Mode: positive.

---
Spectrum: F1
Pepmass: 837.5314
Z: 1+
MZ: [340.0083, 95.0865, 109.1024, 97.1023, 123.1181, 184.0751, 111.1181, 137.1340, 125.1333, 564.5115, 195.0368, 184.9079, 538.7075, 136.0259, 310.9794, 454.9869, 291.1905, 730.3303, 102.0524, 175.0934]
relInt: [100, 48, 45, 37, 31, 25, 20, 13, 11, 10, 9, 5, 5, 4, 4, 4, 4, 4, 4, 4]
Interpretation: Fragments with one fitting formula: 125.1333 C9H17+, 111.1181 C8H15+, 97.1023 C7H13+. RT 4355 s.

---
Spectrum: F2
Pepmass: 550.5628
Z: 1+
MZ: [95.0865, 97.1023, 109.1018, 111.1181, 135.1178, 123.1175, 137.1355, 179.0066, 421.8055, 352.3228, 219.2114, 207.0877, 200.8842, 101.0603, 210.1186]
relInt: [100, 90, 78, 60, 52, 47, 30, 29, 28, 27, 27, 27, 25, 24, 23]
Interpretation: Best ion formula, uncertain: C36H72NO2+. This scan alone may not settle the call. Confidence 0.78. RT 4367 s.
Fragment ions: m/z 95.0865 C7H11+ | m/z 97.1023 C7H13+ | m/z 101.0603 C5H9O2+ | m/z 109.1018 C8H13+ | m/z 111.1181 C8H15+ | m/z 123.1175 C9H15+ | m/z 135.1178 C10H15+ | m/z 137.1355 C10H17+ | m/z 219.2114 C16H27+ | m/z 352.3228 C22H42NO2+

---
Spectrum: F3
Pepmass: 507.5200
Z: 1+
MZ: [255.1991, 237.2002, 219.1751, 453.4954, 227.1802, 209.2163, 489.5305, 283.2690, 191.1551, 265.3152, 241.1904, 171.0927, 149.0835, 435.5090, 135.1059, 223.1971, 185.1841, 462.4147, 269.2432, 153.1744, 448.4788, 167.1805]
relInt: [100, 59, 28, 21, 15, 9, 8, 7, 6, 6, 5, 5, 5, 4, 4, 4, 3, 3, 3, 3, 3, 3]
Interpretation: Best ion formula, uncertain: C34H67O2+. This scan alone may not settle the call. Much of the strong signal is not assigned to this ion. RT 4370 s.

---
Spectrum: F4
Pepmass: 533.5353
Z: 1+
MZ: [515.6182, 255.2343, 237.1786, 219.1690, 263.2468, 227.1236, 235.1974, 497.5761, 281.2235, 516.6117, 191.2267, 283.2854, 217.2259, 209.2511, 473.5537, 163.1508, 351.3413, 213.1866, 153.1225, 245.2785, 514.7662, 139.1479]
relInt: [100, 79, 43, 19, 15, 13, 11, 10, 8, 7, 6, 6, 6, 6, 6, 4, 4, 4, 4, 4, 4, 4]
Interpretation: Best ion formula, uncertain: C36H69O2+. This scan alone may not settle the call. Much of the strong signal is not assigned to this ion. RT 4372 s.

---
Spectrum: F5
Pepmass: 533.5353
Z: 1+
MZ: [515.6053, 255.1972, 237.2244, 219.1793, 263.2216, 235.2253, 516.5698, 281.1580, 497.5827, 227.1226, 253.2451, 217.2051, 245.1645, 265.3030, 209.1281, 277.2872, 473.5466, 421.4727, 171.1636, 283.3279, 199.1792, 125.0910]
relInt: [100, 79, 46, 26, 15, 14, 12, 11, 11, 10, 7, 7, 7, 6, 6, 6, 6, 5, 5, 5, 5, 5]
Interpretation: Best ion formula, uncertain: C36H69O2+. This scan alone may not settle the call. Much of the strong signal is not assigned to this ion. RT 4374 s.

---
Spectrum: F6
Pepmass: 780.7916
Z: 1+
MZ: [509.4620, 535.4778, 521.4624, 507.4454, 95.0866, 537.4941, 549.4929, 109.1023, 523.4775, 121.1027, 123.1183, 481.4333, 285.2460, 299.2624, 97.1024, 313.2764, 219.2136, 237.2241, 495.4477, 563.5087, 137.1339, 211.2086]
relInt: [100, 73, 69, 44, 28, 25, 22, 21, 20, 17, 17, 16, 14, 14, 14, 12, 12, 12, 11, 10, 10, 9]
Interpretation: Fragments with one fitting formula: 123.1183 C9H15+, 121.1027 C9H13+, 97.1024 C7H13+, 95.0866 C7H11+. RT 4380 s.

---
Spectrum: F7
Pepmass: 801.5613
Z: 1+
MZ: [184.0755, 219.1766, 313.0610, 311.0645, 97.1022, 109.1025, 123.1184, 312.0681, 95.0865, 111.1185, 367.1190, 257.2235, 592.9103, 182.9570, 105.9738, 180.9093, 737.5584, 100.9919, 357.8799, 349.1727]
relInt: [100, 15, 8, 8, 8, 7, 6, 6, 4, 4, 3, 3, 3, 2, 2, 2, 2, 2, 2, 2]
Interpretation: Fragments with one fitting formula: 123.1184 C9H15+, 109.1025 C8H13+, 97.1022 C7H13+. RT 4388 s.

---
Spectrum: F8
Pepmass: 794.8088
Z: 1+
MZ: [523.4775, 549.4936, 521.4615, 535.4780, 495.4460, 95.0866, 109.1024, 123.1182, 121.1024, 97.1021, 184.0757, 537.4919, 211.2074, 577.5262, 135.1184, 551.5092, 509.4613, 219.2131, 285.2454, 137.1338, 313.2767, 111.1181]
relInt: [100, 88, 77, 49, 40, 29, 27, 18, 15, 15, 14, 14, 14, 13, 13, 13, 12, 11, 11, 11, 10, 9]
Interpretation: Fragments with one fitting formula: 135.1184 C10H15+, 111.1181 C8H15+, 97.1021 C7H13+. RT 4399 s.

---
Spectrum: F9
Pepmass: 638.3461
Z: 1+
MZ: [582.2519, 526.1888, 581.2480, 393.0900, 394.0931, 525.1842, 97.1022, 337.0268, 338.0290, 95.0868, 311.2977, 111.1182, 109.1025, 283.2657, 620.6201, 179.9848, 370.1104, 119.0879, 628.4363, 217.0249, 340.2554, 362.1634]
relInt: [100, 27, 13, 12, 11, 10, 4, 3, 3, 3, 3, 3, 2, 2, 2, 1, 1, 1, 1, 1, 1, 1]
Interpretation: Best ion formula, uncertain: C33H54NO7P2+. This ion alone may not settle the call. Much of the strong signal is not assigned to this ion. RT 4403 s.

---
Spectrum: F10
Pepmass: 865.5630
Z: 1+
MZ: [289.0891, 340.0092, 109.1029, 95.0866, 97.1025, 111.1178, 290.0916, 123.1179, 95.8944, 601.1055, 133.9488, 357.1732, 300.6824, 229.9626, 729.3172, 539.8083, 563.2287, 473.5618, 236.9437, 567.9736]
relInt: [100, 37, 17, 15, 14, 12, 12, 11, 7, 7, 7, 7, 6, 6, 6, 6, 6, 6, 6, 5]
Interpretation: Fragments with one fitting formula: 111.1178 C8H15+, 109.1029 C8H13+, 97.1025 C7H13+, 95.0866 C7H11+. RT 4406 s.

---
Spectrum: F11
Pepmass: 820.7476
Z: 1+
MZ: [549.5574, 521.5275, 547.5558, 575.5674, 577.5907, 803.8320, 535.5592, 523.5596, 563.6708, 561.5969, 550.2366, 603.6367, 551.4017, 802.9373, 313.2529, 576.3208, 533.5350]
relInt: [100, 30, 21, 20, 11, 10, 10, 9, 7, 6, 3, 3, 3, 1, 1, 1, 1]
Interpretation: Ion formula C51H98NO6+; adduct and structure open. This scan alone may not settle the call. Confidence 0.98. RT 4408 s.
Fragment ions: m/z 547.5558 C37H71O2+

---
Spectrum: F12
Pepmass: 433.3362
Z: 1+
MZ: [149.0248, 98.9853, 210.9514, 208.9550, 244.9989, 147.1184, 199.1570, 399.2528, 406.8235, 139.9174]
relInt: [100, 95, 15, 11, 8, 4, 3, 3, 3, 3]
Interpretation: Best ion formula, uncertain: C27H45O4+. RT 4414 s.

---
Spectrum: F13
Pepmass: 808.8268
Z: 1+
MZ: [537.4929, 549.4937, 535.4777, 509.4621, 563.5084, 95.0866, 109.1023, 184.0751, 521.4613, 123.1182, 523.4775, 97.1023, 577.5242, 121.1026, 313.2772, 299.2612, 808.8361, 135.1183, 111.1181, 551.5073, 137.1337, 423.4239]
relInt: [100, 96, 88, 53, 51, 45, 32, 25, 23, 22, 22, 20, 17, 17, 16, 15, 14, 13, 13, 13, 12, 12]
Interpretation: Fragments with one fitting formula: 121.1026 C9H13+, 111.1181 C8H15+, 97.1023 C7H13+. RT 4415 s.

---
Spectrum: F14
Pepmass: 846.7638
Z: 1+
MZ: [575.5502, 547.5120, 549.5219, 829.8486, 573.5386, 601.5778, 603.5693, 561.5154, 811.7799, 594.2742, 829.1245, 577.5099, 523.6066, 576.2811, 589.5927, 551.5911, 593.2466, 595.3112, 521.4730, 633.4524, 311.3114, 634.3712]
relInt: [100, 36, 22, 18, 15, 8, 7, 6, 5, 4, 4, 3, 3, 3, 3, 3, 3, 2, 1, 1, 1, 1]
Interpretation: Best ion formula, uncertain: C53H100NO6+. Confidence 0.74. RT 4419 s.
Fragment ions: m/z 547.5120 C36H67O3+ | m/z 561.5154 C33H69O6+ | m/z 575.5502 C38H71O3+ | m/z 601.5778 C37H77O5+

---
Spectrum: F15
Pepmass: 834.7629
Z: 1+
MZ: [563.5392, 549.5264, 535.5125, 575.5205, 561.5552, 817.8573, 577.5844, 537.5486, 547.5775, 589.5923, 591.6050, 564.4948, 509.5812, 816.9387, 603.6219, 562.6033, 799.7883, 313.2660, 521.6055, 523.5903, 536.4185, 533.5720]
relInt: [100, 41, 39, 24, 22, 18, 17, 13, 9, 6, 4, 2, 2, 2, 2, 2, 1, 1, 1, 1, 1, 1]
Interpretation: Best ion formula, uncertain: C52H100NO6+. Confidence 0.64. RT 4431 s.
Fragment ions: m/z 535.5125 C35H67O3+ | m/z 549.5264 C36H69O3+ | m/z 589.5923 C40H77O2+

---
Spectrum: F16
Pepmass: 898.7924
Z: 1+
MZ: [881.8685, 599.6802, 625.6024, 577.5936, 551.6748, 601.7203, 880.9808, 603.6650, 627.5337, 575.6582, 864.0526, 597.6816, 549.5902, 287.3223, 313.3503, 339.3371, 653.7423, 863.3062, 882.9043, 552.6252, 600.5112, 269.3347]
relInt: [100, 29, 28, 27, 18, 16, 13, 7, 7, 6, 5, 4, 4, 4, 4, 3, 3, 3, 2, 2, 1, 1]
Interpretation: Best ion formula, uncertain: C57H104NO6+. RT 4435 s.

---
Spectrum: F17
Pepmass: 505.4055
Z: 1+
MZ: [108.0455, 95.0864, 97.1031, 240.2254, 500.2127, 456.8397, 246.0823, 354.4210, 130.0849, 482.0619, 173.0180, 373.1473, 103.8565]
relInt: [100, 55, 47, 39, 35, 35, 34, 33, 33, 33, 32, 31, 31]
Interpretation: Best ion formula, uncertain: C30H53N2O4+. This scan alone may not settle the call. RT 4440 s.

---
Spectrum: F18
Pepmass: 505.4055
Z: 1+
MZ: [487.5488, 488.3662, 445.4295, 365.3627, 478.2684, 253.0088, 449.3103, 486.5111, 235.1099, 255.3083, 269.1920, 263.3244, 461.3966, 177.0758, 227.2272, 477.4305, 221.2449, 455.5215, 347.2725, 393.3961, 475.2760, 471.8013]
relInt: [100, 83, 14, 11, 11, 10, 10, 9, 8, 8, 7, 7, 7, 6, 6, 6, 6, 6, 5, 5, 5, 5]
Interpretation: Best ion formula, uncertain: C30H53N2O4+. This scan alone may not settle the call. RT 4441 s.

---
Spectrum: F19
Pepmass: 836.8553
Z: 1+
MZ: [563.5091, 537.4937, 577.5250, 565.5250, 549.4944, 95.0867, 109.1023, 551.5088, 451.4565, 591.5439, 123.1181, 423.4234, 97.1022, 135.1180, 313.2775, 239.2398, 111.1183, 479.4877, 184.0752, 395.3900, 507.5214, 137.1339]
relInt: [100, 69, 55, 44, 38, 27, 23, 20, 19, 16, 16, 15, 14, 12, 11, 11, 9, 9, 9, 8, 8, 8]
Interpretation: Fragments with one fitting formula: 111.1183 C8H15+, 97.1022 C7H13+, 95.0867 C7H11+. RT 4451 s.

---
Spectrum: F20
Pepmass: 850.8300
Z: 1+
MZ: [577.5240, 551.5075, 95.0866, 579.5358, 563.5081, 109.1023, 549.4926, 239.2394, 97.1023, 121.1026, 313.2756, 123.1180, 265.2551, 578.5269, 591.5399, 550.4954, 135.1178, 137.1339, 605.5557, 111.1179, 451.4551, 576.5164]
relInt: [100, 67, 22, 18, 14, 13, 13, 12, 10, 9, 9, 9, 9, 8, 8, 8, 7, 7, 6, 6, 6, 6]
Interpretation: Best ion formula, uncertain: C54H108NO5+. This scan alone may not settle the call. Confidence 0.73. RT 4461 s.
Fragment ions: m/z 95.0866 C7H11+ | m/z 97.1023 C7H13+ | m/z 109.1023 C8H13+ | m/z 111.1179 C8H15+ | m/z 121.1026 C9H13+ | m/z 123.1180 C9H15+ | m/z 135.1178 C10H15+ | m/z 137.1339 C10H17+ | m/z 239.2394 C16H31O+ | m/z 265.2551 C18H33O+ | m/z 313.2756 C19H37O3+ | m/z 451.4551 C30H59O2+ | m/z 551.5075 C35H67O4+ | m/z 579.5358 C37H71O4+

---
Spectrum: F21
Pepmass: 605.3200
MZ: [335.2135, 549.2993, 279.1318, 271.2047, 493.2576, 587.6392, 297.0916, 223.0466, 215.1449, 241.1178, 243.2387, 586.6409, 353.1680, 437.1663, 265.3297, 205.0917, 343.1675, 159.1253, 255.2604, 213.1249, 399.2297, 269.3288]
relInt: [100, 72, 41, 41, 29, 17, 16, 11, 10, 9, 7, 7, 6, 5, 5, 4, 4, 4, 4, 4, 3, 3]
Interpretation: Ion formula C33H51O6P2+; adduct and structure open. This scan alone may not settle the call. RT 4471 s.

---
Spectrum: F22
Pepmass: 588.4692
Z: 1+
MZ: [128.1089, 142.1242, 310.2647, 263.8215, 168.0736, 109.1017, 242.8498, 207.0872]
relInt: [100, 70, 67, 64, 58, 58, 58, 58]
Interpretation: Best ion formula, uncertain: C36H62NO5+. This scan alone may not settle the call. RT 4471 s.

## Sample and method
Source: Mus musculus
Mass spectrometer: LTQ Orbitrap Velos
Preparation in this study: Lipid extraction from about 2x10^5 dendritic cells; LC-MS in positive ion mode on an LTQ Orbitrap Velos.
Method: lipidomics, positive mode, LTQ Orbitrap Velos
Material: dendritic cells
Time: 8 h
Treatment: mock inoculum
Dataset: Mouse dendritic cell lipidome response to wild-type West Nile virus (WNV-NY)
